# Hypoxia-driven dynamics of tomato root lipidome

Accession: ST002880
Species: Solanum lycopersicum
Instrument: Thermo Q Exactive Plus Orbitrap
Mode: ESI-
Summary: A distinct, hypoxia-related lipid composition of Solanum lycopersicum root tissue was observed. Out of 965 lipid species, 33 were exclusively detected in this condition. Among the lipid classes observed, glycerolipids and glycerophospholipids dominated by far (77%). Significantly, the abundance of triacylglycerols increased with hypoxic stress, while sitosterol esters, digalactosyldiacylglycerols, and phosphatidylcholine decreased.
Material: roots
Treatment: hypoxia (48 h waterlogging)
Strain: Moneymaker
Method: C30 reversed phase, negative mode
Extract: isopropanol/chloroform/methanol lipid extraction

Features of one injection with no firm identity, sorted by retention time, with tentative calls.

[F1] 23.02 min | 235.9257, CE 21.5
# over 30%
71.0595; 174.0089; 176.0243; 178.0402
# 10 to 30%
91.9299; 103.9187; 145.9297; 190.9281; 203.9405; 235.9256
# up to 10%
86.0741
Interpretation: Likely inorganic or metal-containing ion. This scan alone may not settle the call. Confidence 0.78. The spectrum may be mixed.

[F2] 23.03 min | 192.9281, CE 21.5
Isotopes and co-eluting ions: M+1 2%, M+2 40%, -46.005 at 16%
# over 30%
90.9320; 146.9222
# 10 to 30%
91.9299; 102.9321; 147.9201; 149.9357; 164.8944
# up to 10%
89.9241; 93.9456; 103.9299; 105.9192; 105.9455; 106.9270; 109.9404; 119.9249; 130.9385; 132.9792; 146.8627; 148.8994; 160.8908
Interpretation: Likely inorganic or metal-containing ion. Confidence 0.80.

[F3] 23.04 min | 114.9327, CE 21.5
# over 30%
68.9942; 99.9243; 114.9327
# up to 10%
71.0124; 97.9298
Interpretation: Likely inorganic or metal-containing ion. This scan alone may not settle the call. Confidence 0.78.

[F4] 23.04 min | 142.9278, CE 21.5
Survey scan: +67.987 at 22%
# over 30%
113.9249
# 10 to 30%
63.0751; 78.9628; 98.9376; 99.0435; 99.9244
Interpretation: Likely inorganic or metal-containing ion. Confidence 0.80.

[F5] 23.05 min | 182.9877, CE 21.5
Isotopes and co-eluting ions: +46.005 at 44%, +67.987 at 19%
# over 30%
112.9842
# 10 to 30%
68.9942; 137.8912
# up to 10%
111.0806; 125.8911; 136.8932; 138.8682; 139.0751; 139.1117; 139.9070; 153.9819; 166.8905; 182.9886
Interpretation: Likely inorganic or metal-containing ion. Confidence 0.80.

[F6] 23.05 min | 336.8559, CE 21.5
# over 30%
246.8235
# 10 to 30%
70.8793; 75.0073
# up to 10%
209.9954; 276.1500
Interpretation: Likely inorganic or metal-containing ion. Confidence 0.80.

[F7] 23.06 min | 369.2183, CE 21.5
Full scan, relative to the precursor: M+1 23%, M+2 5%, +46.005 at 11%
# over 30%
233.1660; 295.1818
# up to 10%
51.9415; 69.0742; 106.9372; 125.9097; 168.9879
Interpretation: Best ion formula, uncertain: C22H29N2O3-. This scan alone may not settle the call. Confidence 0.82.
Assigned peaks: 233.1660 C14H21N2O-; 295.1818 C19H23N2O-

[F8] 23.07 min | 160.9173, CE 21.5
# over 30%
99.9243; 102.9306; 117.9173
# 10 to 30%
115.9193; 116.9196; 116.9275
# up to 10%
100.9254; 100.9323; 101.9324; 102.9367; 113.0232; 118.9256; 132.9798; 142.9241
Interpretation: Likely inorganic or metal-containing ion. Confidence 0.80. The spectrum may be mixed.

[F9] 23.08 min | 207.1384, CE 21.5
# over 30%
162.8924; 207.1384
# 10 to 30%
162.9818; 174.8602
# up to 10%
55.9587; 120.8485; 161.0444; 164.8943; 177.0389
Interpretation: Likely inorganic or metal-containing ion. Confidence 0.80. The spectrum may be mixed.

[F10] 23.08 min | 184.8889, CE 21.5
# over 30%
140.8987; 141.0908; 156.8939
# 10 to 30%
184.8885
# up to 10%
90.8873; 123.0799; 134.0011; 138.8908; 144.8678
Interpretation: Neutral losses: CO to 156.8939, CO2 to 140.8987. No formula scored well. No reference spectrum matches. The spectrum may be mixed.

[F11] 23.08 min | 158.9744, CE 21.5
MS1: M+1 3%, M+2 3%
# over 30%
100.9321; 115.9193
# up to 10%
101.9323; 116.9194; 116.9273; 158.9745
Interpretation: Likely inorganic or metal-containing ion. Confidence 0.80.

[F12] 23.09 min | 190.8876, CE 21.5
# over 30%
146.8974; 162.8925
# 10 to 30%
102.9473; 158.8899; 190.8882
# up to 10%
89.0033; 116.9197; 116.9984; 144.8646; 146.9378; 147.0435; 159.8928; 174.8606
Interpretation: Likely inorganic or metal-containing ion. Confidence 0.80.

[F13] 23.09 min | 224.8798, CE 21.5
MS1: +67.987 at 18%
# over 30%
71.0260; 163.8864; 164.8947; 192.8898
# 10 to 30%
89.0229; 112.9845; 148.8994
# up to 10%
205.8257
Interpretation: Likely inorganic or metal-containing ion. Confidence 0.80.

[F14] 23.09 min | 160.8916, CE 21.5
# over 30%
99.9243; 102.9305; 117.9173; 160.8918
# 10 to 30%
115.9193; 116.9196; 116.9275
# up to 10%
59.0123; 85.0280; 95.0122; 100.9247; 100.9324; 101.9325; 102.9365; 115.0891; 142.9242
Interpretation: Likely inorganic or metal-containing ion. Confidence 0.80. The spectrum may be mixed.

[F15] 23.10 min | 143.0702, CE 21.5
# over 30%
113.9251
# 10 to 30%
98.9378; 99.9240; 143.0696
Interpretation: Likely inorganic or metal-containing ion. Confidence 0.80. The spectrum may be mixed.

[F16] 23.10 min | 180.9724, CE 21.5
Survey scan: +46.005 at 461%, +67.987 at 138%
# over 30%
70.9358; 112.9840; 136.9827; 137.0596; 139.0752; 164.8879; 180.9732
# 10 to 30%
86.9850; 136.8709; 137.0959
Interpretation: Likely inorganic or metal-containing ion. Confidence 0.80.
